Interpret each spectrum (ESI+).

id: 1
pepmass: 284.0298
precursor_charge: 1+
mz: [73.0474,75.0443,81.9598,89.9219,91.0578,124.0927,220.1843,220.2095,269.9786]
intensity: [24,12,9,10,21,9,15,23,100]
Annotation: Likely inorganic or metal-containing ion. A better scan would help confirm this. RT 948 s.

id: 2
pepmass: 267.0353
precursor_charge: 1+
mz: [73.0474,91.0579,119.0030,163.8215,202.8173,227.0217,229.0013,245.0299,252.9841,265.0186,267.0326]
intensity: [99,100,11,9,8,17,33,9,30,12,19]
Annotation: Probably not a sample metabolite as such: iron adduct ion, FeC8H19O4S+. A better scan would help confirm this. RT 947 s.

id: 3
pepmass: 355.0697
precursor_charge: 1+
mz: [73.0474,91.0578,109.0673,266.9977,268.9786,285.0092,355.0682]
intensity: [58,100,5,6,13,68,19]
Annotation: Likely siloxane background ion. RT 949 s.

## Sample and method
Source given for the study: environmental samples
Acquired on: Q Exactive
Study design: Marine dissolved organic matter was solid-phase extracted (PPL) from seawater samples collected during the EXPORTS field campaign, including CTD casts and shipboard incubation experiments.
Setting: shipboard incubation experiment
Method: LC-MS/MS positive mode, Q Exactive
Material: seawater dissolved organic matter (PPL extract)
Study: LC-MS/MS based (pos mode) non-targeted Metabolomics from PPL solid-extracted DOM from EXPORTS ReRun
Tags: dom, EXPORTS, Marine Metabolomics
MassIVE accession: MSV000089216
